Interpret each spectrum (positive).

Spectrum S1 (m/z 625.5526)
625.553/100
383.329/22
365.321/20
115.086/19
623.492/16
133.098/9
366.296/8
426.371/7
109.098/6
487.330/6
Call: Ion formula probably C37H73N2O5+. This scan alone may not settle the call. Eluted at 819 s.

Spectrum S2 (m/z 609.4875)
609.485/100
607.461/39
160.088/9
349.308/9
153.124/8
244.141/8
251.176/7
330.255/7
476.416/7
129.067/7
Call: Ion formula probably C40H65O4+. This scan alone may not settle the call. Eluted at 818 s.

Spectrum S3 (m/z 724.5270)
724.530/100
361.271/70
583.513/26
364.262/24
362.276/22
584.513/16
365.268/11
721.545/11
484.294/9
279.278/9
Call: Ion formula C41H75NO7P+; adduct and structure open. This scan alone may not settle the call. Eluted at 820 s.

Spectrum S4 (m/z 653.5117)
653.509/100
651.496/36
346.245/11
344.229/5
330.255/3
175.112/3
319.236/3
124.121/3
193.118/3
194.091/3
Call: Ion formula probably C40H70NaO5+. This ion alone may not settle the call. Eluted at 827 s.

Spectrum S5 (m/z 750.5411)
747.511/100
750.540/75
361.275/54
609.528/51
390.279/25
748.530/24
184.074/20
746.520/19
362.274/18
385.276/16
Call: Ion formula C43H77NO7P+; adduct and structure open. Eluted at 831 s.

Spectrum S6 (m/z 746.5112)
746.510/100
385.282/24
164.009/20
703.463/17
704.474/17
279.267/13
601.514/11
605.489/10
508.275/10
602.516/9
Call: Ion formula probably C41H74NNaO7P+. This scan alone may not settle the call. Eluted at 824 s.

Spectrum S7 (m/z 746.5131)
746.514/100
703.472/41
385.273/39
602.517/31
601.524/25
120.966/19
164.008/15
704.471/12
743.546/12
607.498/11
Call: Ion formula probably C43H73NO7P+. This scan alone may not settle the call. Eluted at 823 s.

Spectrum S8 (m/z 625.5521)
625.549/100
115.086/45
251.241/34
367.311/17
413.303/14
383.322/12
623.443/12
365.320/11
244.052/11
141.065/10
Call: [M+H]+ of C37H72N2O5; a weak lead is NAOrn 15:0/17:0, CCCCCCCCCCCCCCC(=O)OC(CCCCCCCC)CCCCCCCC(=O)NC(CCCN)C(=O)O or something close to it. Eluted at 822 s.

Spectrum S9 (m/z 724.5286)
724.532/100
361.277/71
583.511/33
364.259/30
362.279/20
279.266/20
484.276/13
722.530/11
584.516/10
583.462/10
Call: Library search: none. Formula: undetermined. Mass differences fit C2H8NO4P to 583.511. Eluted at 817 s.

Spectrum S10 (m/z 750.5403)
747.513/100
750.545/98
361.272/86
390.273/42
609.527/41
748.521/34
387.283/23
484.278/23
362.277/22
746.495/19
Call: Ion formula C43H77NO7P+; adduct and structure open. Eluted at 833 s.

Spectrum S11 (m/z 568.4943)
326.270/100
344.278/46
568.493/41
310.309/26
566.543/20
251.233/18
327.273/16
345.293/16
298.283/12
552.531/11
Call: Ion formula probably C34H66NO5+. Confidence 0.71. Eluted at 822 s.
Assigned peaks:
m/z 568.493 precursor
m/z 344.278 C19H38NO4+
m/z 326.270 C19H36NO3+

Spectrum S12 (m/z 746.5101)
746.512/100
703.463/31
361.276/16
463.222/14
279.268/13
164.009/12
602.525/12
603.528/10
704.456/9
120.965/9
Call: Ion formula probably C41H74NNaO7P+. Eluted at 828 s.

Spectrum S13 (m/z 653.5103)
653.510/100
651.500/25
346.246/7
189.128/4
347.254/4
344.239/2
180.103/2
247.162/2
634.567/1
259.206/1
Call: Ion formula probably C40H70NaO5+. This ion alone may not settle the call. Eluted at 825 s.

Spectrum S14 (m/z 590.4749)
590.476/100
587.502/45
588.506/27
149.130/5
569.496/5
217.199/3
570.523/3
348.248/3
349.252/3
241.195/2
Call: Ion formula probably C36H64NO5+. This scan alone may not settle the call. Eluted at 822 s.

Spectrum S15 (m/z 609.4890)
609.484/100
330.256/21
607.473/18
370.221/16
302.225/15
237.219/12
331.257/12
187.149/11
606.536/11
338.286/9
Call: Ion formula probably C40H65O4+. This scan alone may not settle the call. Eluted at 821 s.

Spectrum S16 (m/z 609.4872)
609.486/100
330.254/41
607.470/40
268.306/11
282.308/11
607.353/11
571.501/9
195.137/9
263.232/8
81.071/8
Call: Ion formula probably C40H65O4+. Eluted at 816 s.

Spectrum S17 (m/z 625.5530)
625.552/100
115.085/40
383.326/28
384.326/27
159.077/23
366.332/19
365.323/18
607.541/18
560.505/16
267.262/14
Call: Ion formula probably C37H73N2O5+. This scan alone may not settle the call. Eluted at 824 s.

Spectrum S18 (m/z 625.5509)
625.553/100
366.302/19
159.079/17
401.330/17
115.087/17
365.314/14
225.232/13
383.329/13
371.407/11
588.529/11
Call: Ion formula probably C37H73N2O5+. Eluted at 823 s.

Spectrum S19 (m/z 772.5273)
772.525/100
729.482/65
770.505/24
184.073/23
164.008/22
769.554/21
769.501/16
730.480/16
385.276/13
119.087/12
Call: Ion formula probably C43H76NNaO7P+. This ion alone may not settle the call. Eluted at 834 s.

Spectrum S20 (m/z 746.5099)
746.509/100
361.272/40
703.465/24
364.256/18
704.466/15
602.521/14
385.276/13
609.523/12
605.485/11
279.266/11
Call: Ion formula probably C43H73NO7P+. Eluted at 831 s.

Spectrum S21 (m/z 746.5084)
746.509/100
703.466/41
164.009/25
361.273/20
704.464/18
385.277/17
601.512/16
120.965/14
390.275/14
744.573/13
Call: Ion formula probably C41H74NNaO7P+. Likely class: Glycerophospholipids. Confidence 0.58. Eluted at 830 s.
Assigned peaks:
m/z 746.509 precursor
m/z 704.464 C38H68NNaO7P+
m/z 703.466 C39H69NaO7P+
m/z 385.277 C28H35N+•
m/z 361.273 C23H37O3+
m/z 164.009 C2H8NNaO4P+

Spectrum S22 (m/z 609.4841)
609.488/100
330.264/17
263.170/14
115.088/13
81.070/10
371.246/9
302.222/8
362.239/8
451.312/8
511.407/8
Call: Ion formula probably C40H65O4+. This scan alone may not settle the call. Eluted at 833 s.

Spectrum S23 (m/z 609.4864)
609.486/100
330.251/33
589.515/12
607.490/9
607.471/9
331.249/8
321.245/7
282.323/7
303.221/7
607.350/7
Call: Ion formula probably C40H65O4+. This scan alone may not settle the call. Eluted at 825 s.

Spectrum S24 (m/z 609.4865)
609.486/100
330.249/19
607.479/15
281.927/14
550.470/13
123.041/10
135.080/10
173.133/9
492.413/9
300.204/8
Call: Ion formula probably C40H65O4+. This scan alone may not settle the call. Eluted at 826 s.

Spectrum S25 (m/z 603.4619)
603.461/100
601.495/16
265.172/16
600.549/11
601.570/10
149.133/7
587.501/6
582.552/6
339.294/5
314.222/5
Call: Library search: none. Formula: undetermined. Eluted at 816 s.

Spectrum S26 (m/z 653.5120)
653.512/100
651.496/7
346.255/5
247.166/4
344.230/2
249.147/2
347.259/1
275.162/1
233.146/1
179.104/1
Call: Ion formula probably C40H70NaO5+. This ion alone may not settle the call. Eluted at 834 s.

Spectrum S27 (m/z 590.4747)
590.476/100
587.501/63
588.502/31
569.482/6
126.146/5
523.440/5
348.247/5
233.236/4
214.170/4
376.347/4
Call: Ion formula probably C36H64NO5+. This scan alone may not settle the call. Eluted at 828 s.

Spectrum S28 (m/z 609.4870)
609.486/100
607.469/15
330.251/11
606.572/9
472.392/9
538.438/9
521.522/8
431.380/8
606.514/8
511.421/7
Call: Ion formula probably C40H65O4+. Eluted at 828 s.

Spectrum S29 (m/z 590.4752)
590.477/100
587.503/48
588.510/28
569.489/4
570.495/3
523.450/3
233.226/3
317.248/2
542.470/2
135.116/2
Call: Ion formula probably C34H65NNaO5+. Eluted at 823 s.

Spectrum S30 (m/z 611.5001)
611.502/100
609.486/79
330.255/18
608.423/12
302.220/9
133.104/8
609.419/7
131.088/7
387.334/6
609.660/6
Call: Ion formula probably C38H68NaO4+. Eluted at 827 s.

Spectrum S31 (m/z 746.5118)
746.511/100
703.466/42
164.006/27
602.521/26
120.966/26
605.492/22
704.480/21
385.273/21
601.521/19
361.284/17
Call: Ion formula probably C41H74NNaO7P+. This ion alone may not settle the call. Eluted at 829 s.

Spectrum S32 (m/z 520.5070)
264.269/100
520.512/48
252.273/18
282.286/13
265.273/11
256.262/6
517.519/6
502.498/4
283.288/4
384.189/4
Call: Ion formula C34H66NO2+; adduct and structure open. This scan alone may not settle the call. Confidence 0.98. Eluted at 828 s.
Assigned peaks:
m/z 520.512 precursor
m/z 502.498 C34H64NO+
m/z 264.269 C18H34N+

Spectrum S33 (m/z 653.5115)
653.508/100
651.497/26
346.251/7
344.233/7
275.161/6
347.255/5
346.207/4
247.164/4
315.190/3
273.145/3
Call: Ion formula probably C40H70NaO5+. This ion alone may not settle the call. Eluted at 826 s.

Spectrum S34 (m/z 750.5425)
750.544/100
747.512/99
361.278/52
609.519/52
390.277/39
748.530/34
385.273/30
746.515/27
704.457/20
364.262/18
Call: Ion formula C43H77NO7P+; adduct and structure open. Eluted at 830 s.

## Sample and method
Species: Mus musculus
Instrument: maXis
Preparation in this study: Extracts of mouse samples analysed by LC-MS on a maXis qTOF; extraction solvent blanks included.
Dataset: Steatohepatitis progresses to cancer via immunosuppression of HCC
